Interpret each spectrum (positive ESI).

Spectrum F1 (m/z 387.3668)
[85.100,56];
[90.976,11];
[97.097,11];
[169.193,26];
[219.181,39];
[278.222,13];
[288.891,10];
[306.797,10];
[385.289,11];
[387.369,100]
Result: No confident formula. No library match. Retention time: 756 s.

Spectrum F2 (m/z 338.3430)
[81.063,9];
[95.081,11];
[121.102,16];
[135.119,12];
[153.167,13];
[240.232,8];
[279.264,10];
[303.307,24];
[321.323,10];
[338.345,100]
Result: A weak lead: FA 22:1 amide, C22H43NO, [M+H]+. Retention time: 739 s.

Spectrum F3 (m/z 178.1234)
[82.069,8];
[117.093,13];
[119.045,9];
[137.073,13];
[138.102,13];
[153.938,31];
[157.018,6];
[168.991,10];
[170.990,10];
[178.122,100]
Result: Tentative composition C11H16NO+. This scan alone may not settle the call. Retention time: 736 s.

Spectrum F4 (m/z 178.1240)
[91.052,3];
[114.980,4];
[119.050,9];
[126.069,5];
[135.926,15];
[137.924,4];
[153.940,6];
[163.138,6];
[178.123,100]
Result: Tentative composition C11H16NO+. This scan alone may not settle the call. Retention time: 739 s.

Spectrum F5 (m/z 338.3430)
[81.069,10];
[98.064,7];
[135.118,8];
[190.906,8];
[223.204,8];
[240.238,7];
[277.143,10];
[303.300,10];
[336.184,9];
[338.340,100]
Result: Tentative composition C22H44NO+. This scan alone may not settle the call. Retention time: 750 s.

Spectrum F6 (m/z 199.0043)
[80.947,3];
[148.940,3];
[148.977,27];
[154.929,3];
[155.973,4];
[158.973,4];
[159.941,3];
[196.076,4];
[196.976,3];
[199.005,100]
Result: Likely inorganic or metal-containing ion. This scan alone may not settle the call. Retention time: 741 s.

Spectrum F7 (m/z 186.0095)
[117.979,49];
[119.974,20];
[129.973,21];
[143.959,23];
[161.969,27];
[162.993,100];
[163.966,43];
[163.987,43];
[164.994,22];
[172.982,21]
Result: Tentative composition C7H5N3NaS+. This ion alone may not settle the call. Much of the strong signal is not assigned to this ion. Retention time: 759 s.

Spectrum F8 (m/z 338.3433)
[81.069,3] C6H9+;
[83.085,6] C6H11+;
[95.082,4];
[142.126,3];
[177.172,2];
[226.217,2] C14H28NO+;
[303.306,5] C22H39+ loss of H2O + NH3;
[321.318,12] C22H41O+ loss of NH3;
[322.320,4];
[338.343,100] precursor
Result: Probably FA 22:1 amide, C22H43NO, as [M+H]+. Retention time: 738 s.

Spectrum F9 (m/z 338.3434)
[95.086,4] C7H11+;
[97.100,4] C7H13+;
[111.114,3];
[125.098,3];
[149.133,3] C11H17+;
[240.232,3] C15H30NO+ loss of C7H14;
[303.310,5];
[321.316,13] C22H41O+ loss of NH3;
[322.320,4];
[338.343,100] precursor
Result: Probably FA 22:1 amide, C22H43NO, as [M+H]+. Retention time: 736 s.

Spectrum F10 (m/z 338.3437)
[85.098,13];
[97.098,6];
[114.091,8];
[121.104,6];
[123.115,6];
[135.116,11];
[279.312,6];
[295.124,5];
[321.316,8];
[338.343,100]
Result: Tentative composition C22H44NO+. This scan alone may not settle the call. Retention time: 752 s.

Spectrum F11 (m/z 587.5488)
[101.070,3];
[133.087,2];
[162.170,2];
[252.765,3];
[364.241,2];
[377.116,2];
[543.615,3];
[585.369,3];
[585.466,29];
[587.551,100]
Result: The ion is C36H72N2NaO2+. This ion alone may not settle the call. Retention time: 742 s.

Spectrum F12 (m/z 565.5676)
[281.297,25] C18H37N2+;
[282.281,95] C18H36NO+;
[283.283,18];
[299.308,12] C18H39N2O+;
[309.327,16] C20H41N2+;
[310.314,64];
[327.338,17] C20H43N2O+;
[563.389,14];
[563.428,15];
[565.566,100] precursor
Result: Tentative composition C36H73N2O2+. Retention time: 746 s.
Chance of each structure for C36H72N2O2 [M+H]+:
36% N-[2-(hexadecanoylamino)ethyl]octadecanamide, CCCCCCCCCCCCCCCCCC(=O)NCCNC(=O)CCCCCCCCCCCCCCC
4% N-[4-(hexadecanoylamino)butyl]hexadecanamide, CCCCCCCCCCCCCCCC(=O)NCCCCNC(=O)CCCCCCCCCCCCCCC
60% something else

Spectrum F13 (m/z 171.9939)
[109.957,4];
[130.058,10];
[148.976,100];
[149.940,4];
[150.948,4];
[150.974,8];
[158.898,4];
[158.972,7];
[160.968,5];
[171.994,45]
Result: Likely inorganic or metal-containing ion. Retention time: 755 s.

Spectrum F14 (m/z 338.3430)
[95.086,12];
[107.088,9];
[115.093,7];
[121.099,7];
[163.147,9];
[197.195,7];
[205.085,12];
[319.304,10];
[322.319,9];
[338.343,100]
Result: Tentative composition C22H44NO+. Retention time: 758 s.

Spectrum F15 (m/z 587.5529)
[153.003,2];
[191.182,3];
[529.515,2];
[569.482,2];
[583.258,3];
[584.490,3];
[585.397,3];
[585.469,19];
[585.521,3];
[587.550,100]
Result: The ion is C36H72N2NaO2+. This ion alone may not settle the call. Retention time: 741 s.

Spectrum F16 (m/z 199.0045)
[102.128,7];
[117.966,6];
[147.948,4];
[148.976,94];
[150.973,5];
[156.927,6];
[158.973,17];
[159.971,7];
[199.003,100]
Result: Likely inorganic or metal-containing ion. Retention time: 738 s.

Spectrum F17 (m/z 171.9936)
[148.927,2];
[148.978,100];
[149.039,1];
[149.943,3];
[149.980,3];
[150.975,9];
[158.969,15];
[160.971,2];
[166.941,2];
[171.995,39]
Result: Likely inorganic or metal-containing ion. Retention time: 756 s.

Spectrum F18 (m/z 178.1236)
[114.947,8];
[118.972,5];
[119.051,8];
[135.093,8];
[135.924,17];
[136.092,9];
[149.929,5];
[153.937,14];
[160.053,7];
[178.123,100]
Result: Tentative composition C11H16NO+. This scan alone may not settle the call. Retention time: 738 s.

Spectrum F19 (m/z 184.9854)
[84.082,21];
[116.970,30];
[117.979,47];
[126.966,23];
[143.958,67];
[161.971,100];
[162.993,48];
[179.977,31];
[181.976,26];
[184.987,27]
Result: Likely inorganic or metal-containing ion. Retention time: 740 s.

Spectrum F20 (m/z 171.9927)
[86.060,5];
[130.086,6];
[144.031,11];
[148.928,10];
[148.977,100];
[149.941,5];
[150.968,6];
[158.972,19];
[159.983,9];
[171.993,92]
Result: Likely inorganic or metal-containing ion. Retention time: 754 s.

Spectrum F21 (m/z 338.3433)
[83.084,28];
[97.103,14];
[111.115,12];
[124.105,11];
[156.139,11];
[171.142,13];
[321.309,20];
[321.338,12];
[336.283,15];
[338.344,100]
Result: No confident formula. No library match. Retention time: 753 s.

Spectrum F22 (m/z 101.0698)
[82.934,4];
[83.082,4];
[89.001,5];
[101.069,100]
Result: Tentative composition C4H9N2O+. This scan alone may not settle the call. Retention time: 751 s.

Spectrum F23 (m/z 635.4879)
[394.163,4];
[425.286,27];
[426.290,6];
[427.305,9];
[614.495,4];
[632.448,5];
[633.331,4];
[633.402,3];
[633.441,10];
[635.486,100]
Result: No confident formula. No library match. Retention time: 761 s.

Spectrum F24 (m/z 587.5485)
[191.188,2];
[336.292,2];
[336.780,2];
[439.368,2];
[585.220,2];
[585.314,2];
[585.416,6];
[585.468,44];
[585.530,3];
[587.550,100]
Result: The ion is C36H72N2NaO2+. This ion alone may not settle the call. Retention time: 744 s.

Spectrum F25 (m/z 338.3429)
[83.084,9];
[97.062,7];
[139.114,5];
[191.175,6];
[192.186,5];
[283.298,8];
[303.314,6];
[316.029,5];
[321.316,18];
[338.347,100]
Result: Neutral losses: NH3 to 321.316. Formula candidates: C22H44NO+, score 0.47. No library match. Retention time: 757 s.

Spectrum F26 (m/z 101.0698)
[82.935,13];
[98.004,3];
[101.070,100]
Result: Tentative composition C4H9N2O+. This scan alone may not settle the call. Retention time: 753 s.

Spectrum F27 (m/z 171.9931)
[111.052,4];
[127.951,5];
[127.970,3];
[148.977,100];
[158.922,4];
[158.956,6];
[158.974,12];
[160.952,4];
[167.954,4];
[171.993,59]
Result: Likely inorganic or metal-containing ion. Retention time: 753 s.

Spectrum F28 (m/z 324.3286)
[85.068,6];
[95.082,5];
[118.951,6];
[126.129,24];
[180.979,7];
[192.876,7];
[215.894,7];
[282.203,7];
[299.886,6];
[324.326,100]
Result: No confident formula. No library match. Retention time: 739 s.

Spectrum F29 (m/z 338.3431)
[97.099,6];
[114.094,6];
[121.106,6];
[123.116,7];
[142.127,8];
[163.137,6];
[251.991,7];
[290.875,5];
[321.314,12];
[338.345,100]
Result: Tentative composition C22H44NO+. Retention time: 756 s.

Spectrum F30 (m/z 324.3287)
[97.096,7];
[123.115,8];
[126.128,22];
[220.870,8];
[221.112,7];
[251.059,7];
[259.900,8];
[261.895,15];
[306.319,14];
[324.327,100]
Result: Neutral losses: H2O to 306.319. No confident formula. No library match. Retention time: 737 s.

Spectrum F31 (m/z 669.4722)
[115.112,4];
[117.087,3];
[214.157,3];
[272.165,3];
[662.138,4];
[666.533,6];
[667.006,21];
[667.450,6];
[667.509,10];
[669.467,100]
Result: No confident formula. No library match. Retention time: 766 s.

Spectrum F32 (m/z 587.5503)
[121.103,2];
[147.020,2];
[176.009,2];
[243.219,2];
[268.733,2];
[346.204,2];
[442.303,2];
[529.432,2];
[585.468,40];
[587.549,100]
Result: The ion is C36H72N2NaO2+. This ion alone may not settle the call. Retention time: 743 s.

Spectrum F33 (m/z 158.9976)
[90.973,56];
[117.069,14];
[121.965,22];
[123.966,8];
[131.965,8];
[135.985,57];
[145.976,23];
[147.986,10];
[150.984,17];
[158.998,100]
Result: Likely inorganic or metal-containing ion. Retention time: 741 s.

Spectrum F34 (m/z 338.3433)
[83.084,6];
[95.083,3];
[111.116,4] C8H15+;
[114.091,6] C6H12NO+;
[198.184,3] C12H24NO+;
[303.303,5] C22H39+ loss of H2O + NH3;
[304.308,2];
[321.316,16] C22H41O+ loss of NH3;
[322.321,3];
[338.342,100] precursor
Result: A weak lead: FA 22:1 amide, C22H43NO, [M+H]+. Retention time: 737 s.

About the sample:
MS platform: maXis
This injection: run type: blank
Dataset: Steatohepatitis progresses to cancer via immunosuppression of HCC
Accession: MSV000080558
